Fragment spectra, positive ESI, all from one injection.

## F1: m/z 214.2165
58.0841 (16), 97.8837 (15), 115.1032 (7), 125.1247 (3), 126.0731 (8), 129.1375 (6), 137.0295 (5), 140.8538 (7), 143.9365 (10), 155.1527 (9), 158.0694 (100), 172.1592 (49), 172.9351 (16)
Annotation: Best ion formula, uncertain: C13H28NO+. A better scan would help confirm this. Much of the strong signal is not assigned to this ion. Eluted at 15.2 min.

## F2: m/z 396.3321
95.0845 (3), 97.1011 (4), 117.0910 (4) C6H13O2+, 119.9494 (3), 123.1174 (5) C9H15+, 133.0858 (100) C6H13O3+, 135.0809 (4) C9H11O+, 149.0594 (27), 150.0629 (18), 151.0970 (10) C6H15O4+, 177.1117 (21) C8H17O4+, 190.0951 (4), 195.1232 (5) C8H19O5+, 229.2168 (6), 239.1485 (30) C10H23O6+ (loss of C10H23N), 241.1403 (13), 298.1603 (5), 322.1638 (4), 326.1621 (24), 335.2799 (5) C18H39O5+ (loss of C2H7NO), 339.1693 (8), 340.1747 (31), 379.3038 (18) C20H43O6+ (loss of NH3)
Annotation: Best ion formula, uncertain: C20H46NO6+. A better scan would help confirm this. Eluted at 15.3 min.
Ranked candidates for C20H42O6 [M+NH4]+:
2-[2-[2-[2-(2-decoxyethoxy)ethoxy]ethoxy]ethoxy]ethanol, CCCCCCCCCCOCCOCCOCCOCCOCCO: 29%
CCCCCC(C)CCCOCCOCCOCCOCCOCCO: 3%
CCCCCCC(C)CCOCCOCCOCCOCCOCCO: 3%
CC(C)CCCCCCCOCCOCCOCCOCCOCCO: 3%
something else: 62%

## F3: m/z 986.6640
91.0542 (7) C7H7+, 93.0697 (3), 107.0491 (4), 117.0909 (7) C6H13O2+, 119.0493 (5) C8H7O+, 119.0854 (4) C9H11+, 121.0648 (37) C8H9O+, 131.0704 (9) C6H11O3+, 133.0859 (93) C6H13O3+, 135.0805 (12) C9H11O+, 135.1163 (4) C10H15+, 147.0804 (31) C10H11O+, 149.0959 (14) C10H13O+, 163.1116 (13) C11H15O+, 165.0908 (14) C10H13O2+, 173.0951 (4), 175.0963 (5) C8H15O4+, 177.1120 (10) C8H17O4+, 177.1278 (6) C12H17O+, 191.1067 (4) C12H15O2+, 193.1224 (5) C12H17O2+, 209.1164 (3), 247.2053 (100) C17H27O+, 273.2201 (5) C19H29O+, 291.2318 (46) C19H31O2+
Annotation: [M+NH4]+ of C49H92O18; best candidate, uncertain: CCCCCCCCCc1ccc(OCCOCCOCCOCCOCCOCCOCCOCCOCCOCCOCCOCCOCCOCCOCCOCCOCCO)cc1. Eluted at 15.2 min.
Ranked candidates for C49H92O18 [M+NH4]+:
CCCCCCCCCc1ccc(OCCOCCOCCOCCOCCOCCOCCOCCOCCOCCOCCOCCOCCOCCOCCOCCOCCO)cc1: 59%
something else: 41%

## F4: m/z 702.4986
133.0858 (11) C6H13O3+, 227.2002 (100) C14H27O2+
Annotation: [M+NH4]+ of C34H68O13; probably CCCCCCCCCCCC(=O)OCCOCCOCCOCCOCCOCCOCCOCCOCCOCCOCCO or a near isomer. Eluted at 15.4 min.
Ranked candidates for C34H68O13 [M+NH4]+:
CCCCCCCCCCCC(=O)OCCOCCOCCOCCOCCOCCOCCOCCOCCOCCOCCO: 75%
something else: 25%

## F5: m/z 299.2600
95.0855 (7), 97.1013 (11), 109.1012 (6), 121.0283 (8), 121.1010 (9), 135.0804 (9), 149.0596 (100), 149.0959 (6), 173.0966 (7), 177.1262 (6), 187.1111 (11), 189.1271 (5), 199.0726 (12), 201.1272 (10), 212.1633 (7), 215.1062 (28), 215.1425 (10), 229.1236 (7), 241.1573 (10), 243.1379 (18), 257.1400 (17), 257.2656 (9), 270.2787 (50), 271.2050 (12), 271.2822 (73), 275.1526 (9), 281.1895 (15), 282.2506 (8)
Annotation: Fragments with one fitting formula: 109.1012 C8H13+, 97.1013 C7H13+, 95.0855 C7H11+. Eluted at 15.3 min.

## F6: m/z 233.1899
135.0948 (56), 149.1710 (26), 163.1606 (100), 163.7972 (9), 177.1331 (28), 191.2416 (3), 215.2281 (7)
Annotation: The ion is C16H25O+. A better scan would help confirm this. Much of the strong signal is not assigned to this ion. Eluted at 15.2 min.

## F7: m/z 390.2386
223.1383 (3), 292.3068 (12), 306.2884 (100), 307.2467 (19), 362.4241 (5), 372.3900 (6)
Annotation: The ion is C21H32N3O4+. A better scan would help confirm this. Much of the strong signal is not assigned to this ion. Eluted at 15.4 min.

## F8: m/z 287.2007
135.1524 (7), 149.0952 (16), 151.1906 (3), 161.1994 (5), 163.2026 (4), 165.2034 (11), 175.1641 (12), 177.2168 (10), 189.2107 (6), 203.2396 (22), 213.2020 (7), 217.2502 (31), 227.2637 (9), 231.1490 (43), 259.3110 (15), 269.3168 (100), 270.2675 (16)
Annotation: Best ion formula, uncertain: C19H27O2+. A better scan would help confirm this. Much of the strong signal is not assigned to this ion. Eluted at 15.3 min.

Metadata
Species: Homo sapiens
Instrument: LTQ Orbitrap Velos
Material: primary human airway epithelial cells
Time: 24 h
Treatment: mock infection
Method: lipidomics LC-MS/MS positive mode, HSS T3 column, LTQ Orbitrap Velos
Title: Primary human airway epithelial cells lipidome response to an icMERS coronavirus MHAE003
